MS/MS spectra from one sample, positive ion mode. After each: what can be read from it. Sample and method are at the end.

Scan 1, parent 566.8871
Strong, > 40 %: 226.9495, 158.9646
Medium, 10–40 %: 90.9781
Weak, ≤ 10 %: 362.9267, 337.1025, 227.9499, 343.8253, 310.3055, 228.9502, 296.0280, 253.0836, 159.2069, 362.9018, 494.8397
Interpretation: Likely inorganic or metal-containing ion. Confidence 0.80. Retention 795 s.

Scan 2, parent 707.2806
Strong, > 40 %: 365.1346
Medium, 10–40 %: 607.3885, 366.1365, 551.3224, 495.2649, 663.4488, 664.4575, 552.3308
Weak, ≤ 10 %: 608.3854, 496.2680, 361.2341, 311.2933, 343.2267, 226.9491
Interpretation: Ion formula probably C40H44NaO10+. A better scan would help confirm this. Retention 756 s.

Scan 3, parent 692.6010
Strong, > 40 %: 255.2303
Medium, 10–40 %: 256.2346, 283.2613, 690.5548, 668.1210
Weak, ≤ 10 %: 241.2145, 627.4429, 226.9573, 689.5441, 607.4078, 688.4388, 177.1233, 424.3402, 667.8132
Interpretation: Ranked ion formulas (unconfirmed): C39H82NO8+, score 0.09. Retention 760 s.

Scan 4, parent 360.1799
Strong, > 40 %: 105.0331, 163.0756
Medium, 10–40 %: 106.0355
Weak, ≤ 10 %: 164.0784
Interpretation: Likely Di(propylene glycol) dibenzoate, CC(COCC(C)OC(=O)c1ccccc1)OC(=O)c1ccccc1 or a close isomer (C20H22O5, [M+NH4]+). Class: Benzene and substituted derivatives. Confidence 0.81. Retention 782 s.
Chance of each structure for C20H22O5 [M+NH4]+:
- 39% Di(propylene glycol) dibenzoate, CC(COCC(C)OC(=O)c1ccccc1)OC(=O)c1ccccc1
- 14% 2-(2-benzoyloxypropoxy)propyl benzoate, CC(COC(=O)c1ccccc1)OCC(C)OC(=O)c1ccccc1
- 6% 2-(1-benzoyloxypropan-2-yloxy)propyl benzoate, CC(COC(=O)c1ccccc1)OC(C)COC(=O)c1ccccc1
- 4% 3-(3-benzoyloxypropoxy)propyl benzoate, O=C(OCCCOCCCOC(=O)c1ccccc1)c1ccccc1
- 37% not listed
Peak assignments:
- m/z 105.0331 C7H5O+
- m/z 163.0756 C10H11O2+

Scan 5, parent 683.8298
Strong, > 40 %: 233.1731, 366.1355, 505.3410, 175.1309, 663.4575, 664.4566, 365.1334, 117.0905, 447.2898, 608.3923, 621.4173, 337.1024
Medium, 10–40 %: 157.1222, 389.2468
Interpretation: Fragments with one fitting formula: 157.1222 C9H17O2+. Retention 768 s.

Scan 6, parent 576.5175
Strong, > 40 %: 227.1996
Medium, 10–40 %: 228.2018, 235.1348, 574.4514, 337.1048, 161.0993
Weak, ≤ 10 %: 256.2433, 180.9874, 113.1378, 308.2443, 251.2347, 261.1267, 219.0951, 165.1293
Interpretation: Likely formula C33H66O6 ([M+NH4]+, ion C33H70NO6+). A better scan would help confirm this. Confidence 0.86. Retention 721 s.
Chance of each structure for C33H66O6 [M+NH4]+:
- 41% 2-[2-[2-(2-tridecoxyethoxy)ethoxy]ethoxy]ethyl dodecanoate, CCCCCCCCCCCCCOCCOCCOCCOCCOC(=O)CCCCCCCCCCC
- 59% not listed
Peak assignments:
- m/z 227.1996 C14H27O2+

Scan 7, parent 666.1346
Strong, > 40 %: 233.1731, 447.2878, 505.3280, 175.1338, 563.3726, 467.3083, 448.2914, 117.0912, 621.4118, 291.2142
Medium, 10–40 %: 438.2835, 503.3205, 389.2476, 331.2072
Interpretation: Fragments with one fitting formula: 117.0912 C6H13O2+. Retention 733 s.

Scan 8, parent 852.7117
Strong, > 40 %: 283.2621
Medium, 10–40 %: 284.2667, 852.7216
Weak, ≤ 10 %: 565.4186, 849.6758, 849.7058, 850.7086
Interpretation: Ion formula probably C47H98NO11+. Confidence 0.65. Retention 781 s.
Chance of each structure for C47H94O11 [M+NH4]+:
- 50% CCCCCCCCCCCCCCCC(=O)OCCOCCOCCOCCOCCOCCOCCOCCOCCOCCCCCCCCCCCCC
- 50% not listed
Peak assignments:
- m/z 283.2621 C18H35O2+

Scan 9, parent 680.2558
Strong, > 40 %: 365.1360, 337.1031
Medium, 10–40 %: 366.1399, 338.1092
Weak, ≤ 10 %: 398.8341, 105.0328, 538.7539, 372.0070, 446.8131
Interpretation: Ranked ion formulas (unconfirmed): C36H39N3NaO9+, score 0.13. Retention 833 s.

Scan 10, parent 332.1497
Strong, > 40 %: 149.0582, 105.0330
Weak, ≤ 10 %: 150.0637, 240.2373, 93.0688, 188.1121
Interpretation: Ion formula probably C18H22NO5+. A better scan would help confirm this. Retention 724 s.

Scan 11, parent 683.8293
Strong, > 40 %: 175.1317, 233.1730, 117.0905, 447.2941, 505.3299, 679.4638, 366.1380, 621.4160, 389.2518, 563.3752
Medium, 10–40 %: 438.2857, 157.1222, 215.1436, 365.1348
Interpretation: Fragments with one fitting formula: 157.1222 C9H17O2+. Retention 782 s.

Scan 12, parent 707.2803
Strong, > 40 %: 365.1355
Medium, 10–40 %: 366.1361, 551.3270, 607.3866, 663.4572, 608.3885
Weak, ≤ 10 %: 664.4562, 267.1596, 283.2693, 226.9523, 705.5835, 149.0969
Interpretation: Ion formula probably C40H44NaO10+. Confidence 0.58. Retention 765 s.
Peak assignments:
- m/z 267.1596 C15H23O4+

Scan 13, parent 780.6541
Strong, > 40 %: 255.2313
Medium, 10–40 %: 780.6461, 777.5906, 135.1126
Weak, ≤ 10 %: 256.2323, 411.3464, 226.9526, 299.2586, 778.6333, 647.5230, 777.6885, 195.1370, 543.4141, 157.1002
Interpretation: Fragments with one fitting formula: 157.1002 C12H13+, 135.1126 C5H15N2O2+. Retention 714 s.

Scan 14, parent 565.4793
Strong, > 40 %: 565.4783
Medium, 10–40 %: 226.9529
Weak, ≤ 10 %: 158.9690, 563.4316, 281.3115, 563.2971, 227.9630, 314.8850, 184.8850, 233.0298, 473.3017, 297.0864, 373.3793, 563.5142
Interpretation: Ion formula probably C33H66NaO5+. Another ion of the same compound would help confirm this. Retention 761 s.

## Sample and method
Source: Homo sapiens
Acquired on: maXis
Study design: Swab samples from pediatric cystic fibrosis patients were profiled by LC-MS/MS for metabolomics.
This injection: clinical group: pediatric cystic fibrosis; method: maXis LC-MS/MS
Project: Pediatric CF samples
MassIVE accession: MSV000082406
